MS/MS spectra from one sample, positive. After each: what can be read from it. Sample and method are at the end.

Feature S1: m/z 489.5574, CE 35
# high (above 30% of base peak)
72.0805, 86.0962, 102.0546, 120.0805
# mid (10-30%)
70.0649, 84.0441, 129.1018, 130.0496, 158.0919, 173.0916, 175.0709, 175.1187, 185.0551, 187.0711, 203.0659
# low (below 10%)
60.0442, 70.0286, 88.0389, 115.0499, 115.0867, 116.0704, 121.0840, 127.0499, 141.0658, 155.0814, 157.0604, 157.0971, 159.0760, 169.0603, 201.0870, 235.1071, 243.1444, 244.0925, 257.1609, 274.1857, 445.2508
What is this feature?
By mass alone: 173.0916 C7H13N2O3+, 169.0603 C7H9N2O3+, 159.0760 C6H11N2O3+, 158.0919 C6H12N3O2+, 157.0604 C6H9N2O3+, 141.0658 C6H9N2O2+, 130.0496 C5H8NO3+, 129.1018 C6H13N2O+, 127.0499 C5H7N2O2+, 120.0805 C8H10N+, 116.0704 C5H10NO2+, 115.0499 C4H7N2O2+, 102.0546 C4H8NO2+, 88.0389 C3H6NO2+, 86.0962 C5H12N+, 84.0441 C4H6NO+, 72.0805 C4H10N+, 70.0649 C4H8N+, 70.0286 C3H4NO+, 60.0442 C2H6NO+. Possible markers: 120.0805 (phenylalanine immonium), 86.0962 (leucine or isoleucine immonium), 84.0441 (glutamate or glutamine fragment). The spectrum may be mixed. It comes off at 6.4 min.

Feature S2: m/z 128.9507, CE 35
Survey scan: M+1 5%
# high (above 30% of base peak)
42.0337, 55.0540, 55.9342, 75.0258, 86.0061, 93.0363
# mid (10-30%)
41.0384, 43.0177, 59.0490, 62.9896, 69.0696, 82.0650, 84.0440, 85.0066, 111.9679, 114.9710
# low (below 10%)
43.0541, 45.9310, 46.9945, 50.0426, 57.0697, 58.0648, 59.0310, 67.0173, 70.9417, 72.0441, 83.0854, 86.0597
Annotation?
Tentative composition C2H3Cl2O2+. This spectrum alone may not be enough to confirm it. Some main peaks are unassigned, so the spectrum may be mixed. It comes off at 6.6 min.

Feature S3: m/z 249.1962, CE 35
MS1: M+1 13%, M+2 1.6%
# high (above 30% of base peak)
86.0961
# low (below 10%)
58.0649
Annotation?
C15H25N2O+; most likely C15H24N2O as [M+H]+. No structure assigned. Estimated probability 0.89. It comes off at 6.8 min.
Peak assignments: 86.0961: C5H12N+
Ranked candidates for C15H24N2O [M+H]+: Trimecaine, CCN(CC)CC(=O)Nc1c(C)cc(C)cc1C 0.11; none of these 0.89

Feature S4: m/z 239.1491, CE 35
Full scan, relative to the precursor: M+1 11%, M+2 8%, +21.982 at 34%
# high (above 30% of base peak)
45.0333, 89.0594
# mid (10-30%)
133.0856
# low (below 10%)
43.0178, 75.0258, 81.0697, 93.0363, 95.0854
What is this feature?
[M+H]+ of C10H22O6; probably pentaethylene glycol, OCCOCCOCCOCCOCCO or a near isomer. Likely class: Organooxygen compounds. Estimated probability 0.78. It comes off at 6.9 min.
Peak assignments: 45.0333: C2H5O+; 89.0594: C4H9O2+; 133.0856: C6H13O3+
Ranked candidates for C10H22O6 [M+H]+: pentaethylene glycol, OCCOCCOCCOCCOCCO 0.32; none of these 0.68

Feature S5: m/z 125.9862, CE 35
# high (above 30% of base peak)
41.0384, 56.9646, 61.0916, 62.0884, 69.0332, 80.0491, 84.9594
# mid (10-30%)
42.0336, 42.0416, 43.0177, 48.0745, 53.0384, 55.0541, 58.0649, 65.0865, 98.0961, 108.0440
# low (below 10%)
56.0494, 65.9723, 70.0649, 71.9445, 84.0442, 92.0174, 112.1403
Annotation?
No annotation. The spectrum may be mixed. It comes off at 6.9 min.

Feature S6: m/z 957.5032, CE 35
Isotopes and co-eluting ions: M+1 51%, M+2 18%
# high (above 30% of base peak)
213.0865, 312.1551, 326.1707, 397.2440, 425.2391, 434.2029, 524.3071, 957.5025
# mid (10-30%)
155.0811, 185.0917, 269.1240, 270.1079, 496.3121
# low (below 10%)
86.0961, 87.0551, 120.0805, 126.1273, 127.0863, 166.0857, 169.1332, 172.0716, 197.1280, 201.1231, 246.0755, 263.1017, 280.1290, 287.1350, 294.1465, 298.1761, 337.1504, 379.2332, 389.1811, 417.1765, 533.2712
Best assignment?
By mass alone: 155.0811 C7H11N2O2+, 126.1273 C8H16N+. It comes off at 7.0 min.

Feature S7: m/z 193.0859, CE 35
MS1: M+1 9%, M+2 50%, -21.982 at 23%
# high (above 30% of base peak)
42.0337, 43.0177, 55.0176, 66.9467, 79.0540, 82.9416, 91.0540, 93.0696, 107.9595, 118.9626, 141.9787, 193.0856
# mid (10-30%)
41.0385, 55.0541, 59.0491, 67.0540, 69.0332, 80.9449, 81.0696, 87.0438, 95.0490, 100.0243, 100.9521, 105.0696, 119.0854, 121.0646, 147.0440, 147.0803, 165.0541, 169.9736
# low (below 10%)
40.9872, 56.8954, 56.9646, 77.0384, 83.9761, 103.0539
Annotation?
The ion is C11H13O3+. May be an in-source fragment. Estimated probability 0.91. It comes off at 7.0 min.
Peak assignments: 41.0385: C3H5+; 43.0177: C2H3O+; 55.0176: C3H3O+; 55.0541: C4H7+; 59.0491: C3H7O+; 67.0540: C5H7+; 69.0332: C4H5O+; 77.0384: C6H5+; 79.0540: C6H7+; 81.0696: C6H9+; 87.0438: C4H7O2+; 91.0540: C7H7+; 93.0696: C7H9+; 95.0490: C6H7O+; 103.0539: C8H7+; 105.0696: C8H9+; 119.0854: C9H11+; 121.0646: C8H9O+; 147.0440: C9H7O2+; 147.0803: C10H11O+; 165.0541: C9H9O3+; 193.0856: precursor

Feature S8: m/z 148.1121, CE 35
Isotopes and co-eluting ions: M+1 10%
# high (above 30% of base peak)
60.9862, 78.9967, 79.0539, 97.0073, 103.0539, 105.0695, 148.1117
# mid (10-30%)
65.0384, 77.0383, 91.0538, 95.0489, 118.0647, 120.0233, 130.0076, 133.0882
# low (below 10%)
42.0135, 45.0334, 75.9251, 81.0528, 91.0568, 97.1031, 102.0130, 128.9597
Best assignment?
Tentative composition C10H14N+. It comes off at 7.1 min.

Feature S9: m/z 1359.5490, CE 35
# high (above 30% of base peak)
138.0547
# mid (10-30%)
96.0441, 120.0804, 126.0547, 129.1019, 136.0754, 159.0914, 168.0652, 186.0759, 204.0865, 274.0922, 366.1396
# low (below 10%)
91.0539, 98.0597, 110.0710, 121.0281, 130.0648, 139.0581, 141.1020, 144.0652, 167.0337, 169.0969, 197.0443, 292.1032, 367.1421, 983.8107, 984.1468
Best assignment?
By mass alone: 168.0652 C8H10NO3+, 159.0914 C10H11N2+, 144.0652 C6H10NO3+, 138.0547 C7H8NO2+, 136.0754 C8H10NO+, 129.1019 C6H13N2O+, 126.0547 C6H8NO2+, 120.0804 C8H10N+, 110.0710 C5H8N3+, 96.0441 C5H6NO+. Possible markers: 120.0804 (phenylalanine immonium). It comes off at 7.2 min.

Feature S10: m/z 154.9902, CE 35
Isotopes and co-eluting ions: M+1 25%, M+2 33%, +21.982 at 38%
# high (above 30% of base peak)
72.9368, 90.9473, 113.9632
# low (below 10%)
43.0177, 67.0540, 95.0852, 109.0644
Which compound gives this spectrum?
Likely inorganic or metal-containing ion. Estimated probability 0.80. It comes off at 7.2 min.

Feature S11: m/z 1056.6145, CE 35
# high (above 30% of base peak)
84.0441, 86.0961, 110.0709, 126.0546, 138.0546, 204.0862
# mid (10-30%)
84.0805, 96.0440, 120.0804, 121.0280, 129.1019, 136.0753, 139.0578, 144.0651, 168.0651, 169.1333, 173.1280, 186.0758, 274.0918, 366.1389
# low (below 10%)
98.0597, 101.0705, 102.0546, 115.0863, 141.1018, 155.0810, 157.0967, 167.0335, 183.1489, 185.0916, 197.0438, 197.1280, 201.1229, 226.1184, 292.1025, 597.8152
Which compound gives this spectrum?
By mass alone: 173.1280 C8H17N2O2+, 169.1333 C9H17N2O+, 168.0651 C8H10NO3+, 157.0967 C7H13N2O2+, 155.0810 C7H11N2O2+, 144.0651 C6H10NO3+, 141.1018 C7H13N2O+, 138.0546 C7H8NO2+, 136.0753 C8H10NO+, 129.1019 C6H13N2O+, 126.0546 C6H8NO2+, 120.0804 C8H10N+, 110.0709 C5H8N3+, 102.0546 C4H8NO2+, 101.0705 C4H9N2O+, 98.0597 C5H8NO+, 96.0440 C5H6NO+, 86.0961 C5H12N+, 84.0805 C5H10N+, 84.0441 C4H6NO+. Possible markers: 120.0804 (phenylalanine immonium), 110.0709 (histidine immonium), 86.0961 (leucine or isoleucine immonium). It comes off at 7.3 min.

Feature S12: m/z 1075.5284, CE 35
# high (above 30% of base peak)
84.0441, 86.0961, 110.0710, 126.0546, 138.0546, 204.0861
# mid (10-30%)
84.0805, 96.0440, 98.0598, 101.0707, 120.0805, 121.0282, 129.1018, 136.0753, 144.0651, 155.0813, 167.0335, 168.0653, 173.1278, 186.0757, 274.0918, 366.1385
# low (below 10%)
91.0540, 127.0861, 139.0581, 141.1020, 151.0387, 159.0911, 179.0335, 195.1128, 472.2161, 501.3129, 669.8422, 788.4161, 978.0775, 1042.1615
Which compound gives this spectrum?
By mass alone: 173.1278 C8H17N2O2+, 168.0653 C8H10NO3+, 159.0911 C10H11N2+, 155.0813 C7H11N2O2+, 144.0651 C6H10NO3+, 141.1020 C7H13N2O+, 138.0546 C7H8NO2+, 136.0753 C8H10NO+, 129.1018 C6H13N2O+, 127.0861 C6H11N2O+, 126.0546 C6H8NO2+, 120.0805 C8H10N+, 110.0710 C5H8N3+, 101.0707 C4H9N2O+, 98.0598 C5H8NO+, 96.0440 C5H6NO+, 91.0540 C7H7+, 86.0961 C5H12N+, 84.0805 C5H10N+, 84.0441 C4H6NO+. Possible markers: 136.0753 (tyrosine immonium), 120.0805 (phenylalanine immonium), 110.0710 (histidine immonium). It comes off at 7.3 min.

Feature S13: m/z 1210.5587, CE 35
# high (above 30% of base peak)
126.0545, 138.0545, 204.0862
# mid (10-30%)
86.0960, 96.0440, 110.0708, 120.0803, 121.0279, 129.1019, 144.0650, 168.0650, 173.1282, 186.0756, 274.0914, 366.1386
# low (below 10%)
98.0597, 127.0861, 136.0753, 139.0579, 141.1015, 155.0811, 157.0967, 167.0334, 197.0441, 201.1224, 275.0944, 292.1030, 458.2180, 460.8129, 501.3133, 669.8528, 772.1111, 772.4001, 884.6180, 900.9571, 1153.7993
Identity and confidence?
By mass alone: 173.1282 C8H17N2O2+, 168.0650 C8H10NO3+, 157.0967 C7H13N2O2+, 155.0811 C7H11N2O2+, 144.0650 C6H10NO3+, 141.1015 C7H13N2O+, 138.0545 C7H8NO2+, 136.0753 C8H10NO+, 129.1019 C6H13N2O+, 127.0861 C6H11N2O+, 126.0545 C6H8NO2+, 120.0803 C8H10N+, 110.0708 C5H8N3+, 98.0597 C5H8NO+, 96.0440 C5H6NO+, 86.0960 C5H12N+. Possible markers: 120.0803 (phenylalanine immonium), 110.0708 (histidine immonium), 86.0960 (leucine or isoleucine immonium). It comes off at 7.3 min.

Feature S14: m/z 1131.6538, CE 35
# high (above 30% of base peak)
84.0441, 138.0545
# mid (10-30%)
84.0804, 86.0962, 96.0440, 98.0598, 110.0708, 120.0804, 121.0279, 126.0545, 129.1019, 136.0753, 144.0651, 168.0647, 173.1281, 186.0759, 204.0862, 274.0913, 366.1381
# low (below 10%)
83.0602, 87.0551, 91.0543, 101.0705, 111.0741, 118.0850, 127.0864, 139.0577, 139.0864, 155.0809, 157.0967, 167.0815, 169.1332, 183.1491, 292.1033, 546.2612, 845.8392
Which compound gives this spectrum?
By mass alone: 173.1281 C8H17N2O2+, 169.1332 C9H17N2O+, 168.0647 C8H10NO3+, 167.0815 C8H11N2O2+, 157.0967 C7H13N2O2+, 155.0809 C7H11N2O2+, 144.0651 C6H10NO3+, 139.0864 C7H11N2O+, 138.0545 C7H8NO2+, 136.0753 C8H10NO+, 129.1019 C6H13N2O+, 127.0864 C6H11N2O+, 126.0545 C6H8NO2+, 120.0804 C8H10N+, 110.0708 C5H8N3+, 101.0705 C4H9N2O+, 98.0598 C5H8NO+, 96.0440 C5H6NO+, 91.0543 C7H7+, 87.0551 C3H7N2O+, 86.0962 C5H12N+, 84.0804 C5H10N+, 84.0441 C4H6NO+, 83.0602 C4H7N2+. Possible markers: 120.0804 (phenylalanine immonium), 110.0708 (histidine immonium), 86.0962 (leucine or isoleucine immonium). It comes off at 7.4 min.

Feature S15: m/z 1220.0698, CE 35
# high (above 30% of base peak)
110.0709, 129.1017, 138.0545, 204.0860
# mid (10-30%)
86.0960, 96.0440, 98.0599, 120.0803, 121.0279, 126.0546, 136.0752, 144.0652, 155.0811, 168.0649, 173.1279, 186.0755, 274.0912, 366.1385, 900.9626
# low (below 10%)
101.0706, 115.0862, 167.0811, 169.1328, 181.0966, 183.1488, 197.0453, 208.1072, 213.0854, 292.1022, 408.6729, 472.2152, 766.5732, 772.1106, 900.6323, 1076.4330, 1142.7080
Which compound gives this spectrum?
By mass alone: 173.1279 C8H17N2O2+, 169.1328 C9H17N2O+, 168.0649 C8H10NO3+, 167.0811 C8H11N2O2+, 155.0811 C7H11N2O2+, 144.0652 C6H10NO3+, 138.0545 C7H8NO2+, 136.0752 C8H10NO+, 129.1017 C6H13N2O+, 126.0546 C6H8NO2+, 120.0803 C8H10N+, 115.0862 C5H11N2O+, 110.0709 C5H8N3+, 101.0706 C4H9N2O+, 98.0599 C5H8NO+, 96.0440 C5H6NO+, 86.0960 C5H12N+. Possible markers: 136.0752 (tyrosine immonium), 120.0803 (phenylalanine immonium), 110.0709 (histidine immonium). It comes off at 7.4 min.

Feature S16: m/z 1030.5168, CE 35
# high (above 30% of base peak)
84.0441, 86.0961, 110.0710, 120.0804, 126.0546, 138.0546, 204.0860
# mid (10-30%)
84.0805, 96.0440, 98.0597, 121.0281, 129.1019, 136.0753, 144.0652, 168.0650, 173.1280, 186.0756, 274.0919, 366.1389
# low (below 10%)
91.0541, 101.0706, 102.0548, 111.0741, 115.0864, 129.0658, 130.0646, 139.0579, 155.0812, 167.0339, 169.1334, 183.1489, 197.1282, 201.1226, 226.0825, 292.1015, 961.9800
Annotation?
By mass alone: 173.1280 C8H17N2O2+, 169.1334 C9H17N2O+, 168.0650 C8H10NO3+, 155.0812 C7H11N2O2+, 144.0652 C6H10NO3+, 138.0546 C7H8NO2+, 136.0753 C8H10NO+, 130.0646 C9H8N+, 129.1019 C6H13N2O+, 129.0658 C5H9N2O2+, 126.0546 C6H8NO2+, 120.0804 C8H10N+, 115.0864 C5H11N2O+, 110.0710 C5H8N3+, 102.0548 C4H8NO2+, 101.0706 C4H9N2O+, 98.0597 C5H8NO+, 96.0440 C5H6NO+, 91.0541 C7H7+, 86.0961 C5H12N+, 84.0805 C5H10N+, 84.0441 C4H6NO+. Possible markers: 120.0804 (phenylalanine immonium), 110.0710 (histidine immonium), 86.0961 (leucine or isoleucine immonium). It comes off at 7.4 min.

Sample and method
Source: Homo sapiens
Instrument: Thermo Orbitrap Fusion Lumos Tribrid
Study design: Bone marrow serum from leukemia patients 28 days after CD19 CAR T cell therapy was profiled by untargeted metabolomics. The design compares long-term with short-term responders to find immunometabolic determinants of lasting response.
This injection: method: reversed-phase positive; clinical group: leukemia, short-term responder to CD19 CAR T therapy; material: bone marrow serum; treatment: CD19 CAR T cell therapy; time: day 28 after CAR T infusion
Project: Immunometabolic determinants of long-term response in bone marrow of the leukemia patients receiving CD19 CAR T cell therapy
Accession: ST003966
